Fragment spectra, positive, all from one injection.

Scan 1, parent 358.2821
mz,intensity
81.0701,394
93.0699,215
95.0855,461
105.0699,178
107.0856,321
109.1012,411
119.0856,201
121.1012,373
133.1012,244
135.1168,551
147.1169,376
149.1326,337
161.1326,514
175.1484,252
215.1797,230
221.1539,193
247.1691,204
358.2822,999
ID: Low-mass fragments fit 161.1326 C12H17+, 135.1168 C10H15+, 95.0855 C7H11+. No confident formula. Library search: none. Eluted at 313 s.

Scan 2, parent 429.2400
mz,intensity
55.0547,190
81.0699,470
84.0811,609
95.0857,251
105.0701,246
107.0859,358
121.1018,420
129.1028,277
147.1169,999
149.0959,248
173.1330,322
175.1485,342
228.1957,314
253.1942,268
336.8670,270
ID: Low-mass fragments fit 147.1169 C11H15+, 84.0811 C5H10N+, 81.0699 C6H9+. Commonly read as 84.0811 (lysine or pipecolate immonium), though other structures fit. Ranked ion formulas (unconfirmed): C25H29N6O+ 0.12; C24H33N2O5+ 0.09. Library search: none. Eluted at 314 s.

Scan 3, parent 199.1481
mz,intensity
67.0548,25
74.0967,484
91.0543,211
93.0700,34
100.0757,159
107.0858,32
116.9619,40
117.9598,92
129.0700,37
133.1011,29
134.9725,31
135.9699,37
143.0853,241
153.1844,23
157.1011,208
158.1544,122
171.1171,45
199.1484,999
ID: Precursor loses C3H6 to 157.1011, C4H8 to 143.0853. Tentative composition C15H19+. Eluted at 316 s.

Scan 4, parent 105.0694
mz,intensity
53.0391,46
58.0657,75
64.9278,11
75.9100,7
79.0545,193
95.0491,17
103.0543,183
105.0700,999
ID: The ion is C8H9+. Eluted at 316 s.

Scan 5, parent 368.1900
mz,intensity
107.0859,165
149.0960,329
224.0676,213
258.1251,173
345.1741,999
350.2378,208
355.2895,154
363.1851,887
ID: Low-mass fragments fit 149.0960 C10H13O+, 107.0859 C8H11+. No confident formula. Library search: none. Eluted at 317 s.

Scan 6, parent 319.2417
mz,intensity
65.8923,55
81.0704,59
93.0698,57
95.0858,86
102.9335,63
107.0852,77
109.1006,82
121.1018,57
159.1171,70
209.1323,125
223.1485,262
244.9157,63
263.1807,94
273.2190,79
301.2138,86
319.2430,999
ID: Precursor loses C4H8 to 263.1807. The ion is C24H31+. This scan alone may not settle the call. (p = 0.90). Eluted at 317 s.

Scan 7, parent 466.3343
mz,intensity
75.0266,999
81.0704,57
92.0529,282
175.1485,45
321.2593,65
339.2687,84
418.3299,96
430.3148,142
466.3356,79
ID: Precursor loses 2 H2O to 430.3148. Tentatively CSCCNC(=O)CCC(C)C1CCC2C3CCC4CC(O)CCC4(C)C3CC(O)C12C or a related isomer (C27H47NO3S, [M+H]+). Likely class: Steroids and steroid derivatives. (p = 0.52). Eluted at 318 s.
Structure candidates for C27H47NO3S [M+H]+, most likely first: 0.24 CSCCNC(=O)CCC(C)C1CCC2C3CCC4CC(O)CCC4(C)C3CC(O)C12C; 0.19 CSCCNC(=O)CCC(C)C1CCC2C3C(O)CC4CC(O)CCC4(C)C3CCC12C; 0.57 something else

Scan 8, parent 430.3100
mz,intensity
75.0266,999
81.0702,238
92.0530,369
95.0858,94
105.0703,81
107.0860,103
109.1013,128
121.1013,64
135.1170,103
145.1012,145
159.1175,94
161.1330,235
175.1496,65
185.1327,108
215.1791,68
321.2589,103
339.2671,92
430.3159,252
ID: Low-mass fragments fit 161.1330 C12H17+, 145.1012 C11H13+, 81.0702 C6H9+. No confident formula. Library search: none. Eluted at 319 s.

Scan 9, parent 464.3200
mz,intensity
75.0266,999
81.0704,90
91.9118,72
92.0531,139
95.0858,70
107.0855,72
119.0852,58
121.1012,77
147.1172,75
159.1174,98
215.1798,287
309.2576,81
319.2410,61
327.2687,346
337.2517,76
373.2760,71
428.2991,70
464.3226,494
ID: Tentative composition C27H46NO3S+. (p = 0.70). Eluted at 320 s.
Structure candidates for C27H45NO3S [M+H]+, most likely first: 0.14 CSCCNC(=O)CCC(C)C1CCC2C3CCC4CC(O)CCC4(C)C3CC(=O)C12C (in silico); 0.86 something else

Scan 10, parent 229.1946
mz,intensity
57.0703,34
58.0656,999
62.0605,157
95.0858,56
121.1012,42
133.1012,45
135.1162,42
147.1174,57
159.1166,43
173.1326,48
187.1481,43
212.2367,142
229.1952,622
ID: Tentative composition C17H25+. This scan alone may not settle the call. Some main peaks are unassigned, so the spectrum may be mixed. Eluted at 320 s.

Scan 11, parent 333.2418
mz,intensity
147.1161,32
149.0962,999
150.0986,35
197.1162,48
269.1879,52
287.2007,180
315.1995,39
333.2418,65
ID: Precursor loses C2H6O to 287.2007. C21H33O3+; most likely C21H32O3 as [M+H]+. No structure assigned. (p = 0.73). Eluted at 321 s.

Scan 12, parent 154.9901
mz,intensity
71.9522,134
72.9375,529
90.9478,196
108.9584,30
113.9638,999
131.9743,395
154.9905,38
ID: Likely inorganic or metal-containing ion. (p = 0.80). Eluted at 322 s.

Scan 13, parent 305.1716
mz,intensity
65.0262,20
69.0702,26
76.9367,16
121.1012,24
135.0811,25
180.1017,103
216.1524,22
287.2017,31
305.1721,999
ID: Low-mass fragments fit 135.0811 C9H11O+, 121.1012 C9H13+, 69.0702 C5H9+. Ranked ion formulas (unconfirmed): C13H25N2O6+ 0.10. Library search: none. Eluted at 324 s.

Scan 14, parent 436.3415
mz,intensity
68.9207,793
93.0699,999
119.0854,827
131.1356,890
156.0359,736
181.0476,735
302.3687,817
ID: [M+NH4]+ of C26H42O4; best candidate, uncertain: Maxacalcitol, C=C1C(=CC=C2CCCC3(C)C2CCC3C(C)OCCC(C)(C)O)CC(O)CC1O. Eluted at 324 s.

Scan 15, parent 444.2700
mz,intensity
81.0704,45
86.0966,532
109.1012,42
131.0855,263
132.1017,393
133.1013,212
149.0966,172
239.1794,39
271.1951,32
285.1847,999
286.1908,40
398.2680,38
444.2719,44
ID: Low-mass fragments fit 133.1013 C10H13+, 131.0855 C10H11+, 86.0966 C5H12N+. Commonly read as 86.0966 (leucine or isoleucine immonium), though other structures fit. Ranked ion formulas (unconfirmed): C21H38N3O7+ 0.89. Top candidate: [M+H]+ of C21H37N3O7. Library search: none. Eluted at 326 s.

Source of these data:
Organism or sample type: Rattus norvegicus
Mass spectrometer: Q Exactive
Preparation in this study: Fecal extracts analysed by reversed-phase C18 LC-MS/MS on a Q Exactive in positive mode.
Setting: chronic disruption of rhythms
Treatment: control diet
Material: feces
Dataset: ONR Primary - Rat - fecal
Keywords: ONR, Stool, metabolomics, sleep, GNPS
Accession: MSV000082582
